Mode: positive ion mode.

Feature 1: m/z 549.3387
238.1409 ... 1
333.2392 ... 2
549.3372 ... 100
Ion C29H50NaO8+, likely [M+Na]+ of C29H50O8; structure open. Another ion of the same compound would help confirm this. It comes off at 625 s.
Annotated peaks: 549.3372: C29H50NaO8+ (precursor) | 333.2392: C19H34NaO3+

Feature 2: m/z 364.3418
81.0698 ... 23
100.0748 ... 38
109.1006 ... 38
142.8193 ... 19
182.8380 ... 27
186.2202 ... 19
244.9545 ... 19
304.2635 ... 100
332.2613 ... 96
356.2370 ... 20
Ion formula C20H46NO4+; adduct and structure open. Another ion of the same compound would help confirm this. It comes off at 654 s.

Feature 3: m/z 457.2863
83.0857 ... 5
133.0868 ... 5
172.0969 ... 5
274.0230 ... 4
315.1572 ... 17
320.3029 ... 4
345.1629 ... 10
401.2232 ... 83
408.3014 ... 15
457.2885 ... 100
Losses from the precursor: C4H8 to 401.2232. By mass alone: 172.0969 C8H14NO3+, 83.0857 C6H11+. It comes off at 665 s.

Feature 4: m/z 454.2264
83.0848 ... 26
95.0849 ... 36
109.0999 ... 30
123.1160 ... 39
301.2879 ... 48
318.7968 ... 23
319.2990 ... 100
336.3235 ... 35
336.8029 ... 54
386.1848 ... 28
By mass alone: 123.1160 C9H15+, 95.0849 C7H11+, 83.0848 C6H11+. It comes off at 696 s.

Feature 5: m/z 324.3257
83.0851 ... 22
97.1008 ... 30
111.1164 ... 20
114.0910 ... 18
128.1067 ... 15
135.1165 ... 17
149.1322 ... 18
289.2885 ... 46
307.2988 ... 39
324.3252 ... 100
Probably FA 21:1 amide, C21H41NO, as [M+H]+. It comes off at 698 s.
Annotated peaks: 324.3252: C21H42NO+ (precursor) | 307.2988: C21H39O+ (NH3 lost) | 289.2885: C21H37+ (H2O + NH3 lost) | 149.1322: C11H17+ | 135.1165: C10H15+ | 128.1067: C7H14NO+ | 114.0910: C6H12NO+ | 111.1164: C8H15+ | 97.1008: C7H13+ | 83.0851: C6H11+

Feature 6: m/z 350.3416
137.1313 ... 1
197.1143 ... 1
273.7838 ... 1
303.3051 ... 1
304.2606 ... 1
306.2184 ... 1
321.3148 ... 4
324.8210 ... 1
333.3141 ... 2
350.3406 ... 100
Tentative composition C23H44NO+. It comes off at 720 s.
Annotated peaks: 350.3406: C23H44NO+ (precursor) | 333.3141: C23H41O+ (NH3 lost) | 321.3148: C22H41O+ (CH3N lost) | 137.1313: C10H17+

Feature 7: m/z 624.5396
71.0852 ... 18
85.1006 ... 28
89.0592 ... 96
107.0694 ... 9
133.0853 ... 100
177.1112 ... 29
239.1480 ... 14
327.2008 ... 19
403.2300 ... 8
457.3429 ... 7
Tentative composition C34H74NO8+. Likely class: Organooxygen compounds. It comes off at 746 s.
Annotated peaks: 327.2008: C14H31O8+ | 239.1480: C10H23O6+ | 107.0694: C4H11O3+ | 85.1006: C6H13+ | 71.0852: C5H11+
Candidates for C34H70O8 [M+NH4]+, with the chance of each: 0.30 CCCCCCCCCCOCCOCCOCCOCCOCCOCCOCCOCCCCCCCCCC | 0.06 CC(C)CCCC(C)CCCC(C)CCCC(C)CCOCCOCCOCCOCCOCCOCCOCCO | 0.06 CCCCCCCCCCCCCCCCCCCCOCCOCCOCCOCCOCCOCCOCCO (in silico) | 0.58 other

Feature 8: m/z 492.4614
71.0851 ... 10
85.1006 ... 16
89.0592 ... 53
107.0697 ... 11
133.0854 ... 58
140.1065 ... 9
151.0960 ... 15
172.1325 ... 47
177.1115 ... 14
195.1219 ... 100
Tentative composition C28H62NO5+. It comes off at 769 s.
Annotated peaks: 195.1219: C8H19O5+ | 172.1325: C9H18NO2+ | 151.0960: C6H15O4+ | 107.0697: C4H11O3+ | 85.1006: C6H13+ | 71.0851: C5H11+

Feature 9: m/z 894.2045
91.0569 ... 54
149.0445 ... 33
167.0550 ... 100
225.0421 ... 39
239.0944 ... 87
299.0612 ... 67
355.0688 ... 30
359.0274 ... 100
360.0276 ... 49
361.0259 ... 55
Likely siloxane background ion. It comes off at 770 s.

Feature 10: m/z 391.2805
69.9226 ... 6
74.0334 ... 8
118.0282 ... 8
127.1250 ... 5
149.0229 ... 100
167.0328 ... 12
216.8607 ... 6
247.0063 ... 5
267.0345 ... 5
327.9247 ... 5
Tentative composition C22H40NaO4+. It comes off at 849 s.

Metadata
Source given for the study: environmental samples
Instrument: Q Exactive
Sample: material: deep seawater dissolved organic matter; setting: Eastern Tropical North Pacific, deep water (>500 m)
Data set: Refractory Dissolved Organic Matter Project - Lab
